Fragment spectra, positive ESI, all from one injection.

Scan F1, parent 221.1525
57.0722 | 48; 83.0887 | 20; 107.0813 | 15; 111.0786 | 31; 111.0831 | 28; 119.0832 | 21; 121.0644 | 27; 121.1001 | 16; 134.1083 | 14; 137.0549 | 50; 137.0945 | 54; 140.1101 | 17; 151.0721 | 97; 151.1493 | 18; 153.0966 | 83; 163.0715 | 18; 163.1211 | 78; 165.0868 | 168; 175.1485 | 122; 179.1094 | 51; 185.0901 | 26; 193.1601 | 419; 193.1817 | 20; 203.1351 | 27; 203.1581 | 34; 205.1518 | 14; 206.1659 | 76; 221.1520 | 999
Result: Best ion formula, uncertain: C14H21O2+. A better scan would help confirm this. Eluted at 13.1 min.

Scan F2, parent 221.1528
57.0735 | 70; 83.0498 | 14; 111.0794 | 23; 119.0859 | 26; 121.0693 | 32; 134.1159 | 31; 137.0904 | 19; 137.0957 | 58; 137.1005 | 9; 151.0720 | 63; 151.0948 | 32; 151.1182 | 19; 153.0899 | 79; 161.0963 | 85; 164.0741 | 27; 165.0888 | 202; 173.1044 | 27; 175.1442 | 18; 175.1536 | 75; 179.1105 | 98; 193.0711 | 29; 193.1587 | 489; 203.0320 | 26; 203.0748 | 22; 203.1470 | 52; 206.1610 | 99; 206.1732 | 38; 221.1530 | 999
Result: Ion C14H21O2+, likely [M+H]+ of C14H20O2; structure open. A better scan would help confirm this. Eluted at 12.9 min.
Structure candidates for C14H20O2 [M+H]+, most likely first: 2,6-Di-tert-butyl-1,4-benzoquinone, CC(C)(C)C1=CC(=O)C=C(C(C)(C)C)C1=O 0.27; 3,5-Di-tert-butyl-o-benzoquinone, CC(C)(C)C1=CC(=O)C(=O)C(C(C)(C)C)=C1 0.10; CC(C)(C)C1=CC(=O)C(C(C)(C)C)=CC1=O 0.04; something else 0.59
Assigned peaks: 111.0794 C7H11O+; 119.0859 C9H11+; 137.0957 C9H13O+ (C5H8O lost); 153.0899 C9H13O2+ (C5H8 lost); 161.0963 C11H13O+ (C3H8O lost); 193.1587 C13H21O+ (CO lost); 221.1530 C14H21O2+ precursor

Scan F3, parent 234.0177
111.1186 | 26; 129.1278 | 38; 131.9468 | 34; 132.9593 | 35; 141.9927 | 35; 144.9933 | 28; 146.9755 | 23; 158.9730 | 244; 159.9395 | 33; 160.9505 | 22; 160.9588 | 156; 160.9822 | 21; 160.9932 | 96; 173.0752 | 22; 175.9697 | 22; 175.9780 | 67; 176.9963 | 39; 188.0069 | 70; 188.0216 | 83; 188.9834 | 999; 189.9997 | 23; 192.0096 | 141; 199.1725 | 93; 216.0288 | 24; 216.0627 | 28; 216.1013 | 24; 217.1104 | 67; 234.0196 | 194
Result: Likely inorganic or metal-containing ion. A better scan would help confirm this. Eluted at 12.6 min.

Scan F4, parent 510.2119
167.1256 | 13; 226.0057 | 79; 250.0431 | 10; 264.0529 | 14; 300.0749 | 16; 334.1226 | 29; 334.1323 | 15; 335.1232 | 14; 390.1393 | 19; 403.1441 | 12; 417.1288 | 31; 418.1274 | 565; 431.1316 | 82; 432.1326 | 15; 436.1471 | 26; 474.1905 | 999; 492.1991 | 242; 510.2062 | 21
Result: Best ion formula, uncertain: C28H32NO8+. Eluted at 12.8 min.
Assigned peaks: 474.1905 C28H28NO6+ (2 H2O lost); 492.1991 C28H30NO7+ (H2O lost)

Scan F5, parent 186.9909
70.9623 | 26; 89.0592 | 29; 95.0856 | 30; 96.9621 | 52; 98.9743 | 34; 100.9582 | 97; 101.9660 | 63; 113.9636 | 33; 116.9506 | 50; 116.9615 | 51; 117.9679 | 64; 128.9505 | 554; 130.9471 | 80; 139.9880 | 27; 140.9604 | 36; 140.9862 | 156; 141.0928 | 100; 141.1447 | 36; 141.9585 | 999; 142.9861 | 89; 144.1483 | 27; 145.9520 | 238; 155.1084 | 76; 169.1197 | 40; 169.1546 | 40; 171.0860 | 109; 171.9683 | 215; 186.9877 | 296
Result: Likely inorganic or metal-containing ion. Eluted at 13.1 min.

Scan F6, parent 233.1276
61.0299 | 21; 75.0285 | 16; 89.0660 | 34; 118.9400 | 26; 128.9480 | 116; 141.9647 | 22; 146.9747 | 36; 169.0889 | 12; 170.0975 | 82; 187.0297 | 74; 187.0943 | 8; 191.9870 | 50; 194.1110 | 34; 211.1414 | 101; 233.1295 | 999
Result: Fragments with one fitting formula: 170.0975 C12H12N+, 61.0299 C2H5O2+. Eluted at 12.1 min.

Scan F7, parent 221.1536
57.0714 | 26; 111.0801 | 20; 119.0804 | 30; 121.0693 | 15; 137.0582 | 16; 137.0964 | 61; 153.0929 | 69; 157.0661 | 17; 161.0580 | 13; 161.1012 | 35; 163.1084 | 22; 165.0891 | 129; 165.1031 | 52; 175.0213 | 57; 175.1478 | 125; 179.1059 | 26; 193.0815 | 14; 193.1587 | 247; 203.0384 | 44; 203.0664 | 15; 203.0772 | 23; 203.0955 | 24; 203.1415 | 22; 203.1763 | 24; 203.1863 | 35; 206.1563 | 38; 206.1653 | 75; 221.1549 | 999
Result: Ion C14H21O2+, likely [M+H]+ of C14H20O2; structure open. A better scan would help confirm this. Eluted at 12.6 min.
Structure candidates for C14H20O2 [M+H]+, most likely first: 2,6-Di-tert-butyl-1,4-benzoquinone, CC(C)(C)C1=CC(=O)C=C(C(C)(C)C)C1=O 0.24; 3,5-Di-tert-butyl-o-benzoquinone, CC(C)(C)C1=CC(=O)C(=O)C(C(C)(C)C)=C1 0.08; CC(C)(C)C1=CC(=O)C(C(C)(C)C)=CC1=O 0.05; something else 0.63
Assigned peaks: 57.0714 C4H9+; 111.0801 C7H11O+; 137.0964 C9H13O+ (C5H8O lost); 153.0929 C9H13O2+ (C5H8 lost); 175.1478 C13H19+ (CH2O2 lost); 179.1059 C11H15O2+ (C3H6 lost); 193.1587 C13H21O+ (CO lost); 203.1415 C14H19O+ (H2O lost); 221.1549 C14H21O2+ precursor

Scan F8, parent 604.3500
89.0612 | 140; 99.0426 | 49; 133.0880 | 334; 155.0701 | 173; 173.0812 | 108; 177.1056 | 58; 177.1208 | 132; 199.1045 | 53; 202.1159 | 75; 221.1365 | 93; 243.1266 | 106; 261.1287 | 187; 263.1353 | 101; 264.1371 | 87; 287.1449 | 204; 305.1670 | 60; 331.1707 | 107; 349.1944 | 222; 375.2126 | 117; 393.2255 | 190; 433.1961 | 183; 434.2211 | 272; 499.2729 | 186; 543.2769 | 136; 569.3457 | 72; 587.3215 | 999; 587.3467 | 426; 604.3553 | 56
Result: Best ion formula, uncertain: C26H54NO14+. A better scan would help confirm this. Eluted at 13.0 min.
Assigned peaks: 89.0612 C4H9O2+; 155.0701 C8H11O3+; 173.0812 C8H13O4+; 261.1287 C19H17O+; 264.1371 C18H18NO+; 287.1449 C21H19O+; 331.1707 C23H23O2+; 433.1961 C16H33O13+; 434.2211 C16H36NO12+; 499.2729 C22H43O12+; 604.3553 C26H54NO14+ precursor

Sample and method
MS platform: TripleTOF 5600
Study design: Aspergillus sydowii was grown at optimal (1 M) and saturated (5.13 M) NaCl to study the metabolome under hypersaline stress. Culture supernatants were compared with their matching salt media controls without the fungus.
Treatment: 5.13 M NaCl
Material: culture medium
Run type: medium control
Method: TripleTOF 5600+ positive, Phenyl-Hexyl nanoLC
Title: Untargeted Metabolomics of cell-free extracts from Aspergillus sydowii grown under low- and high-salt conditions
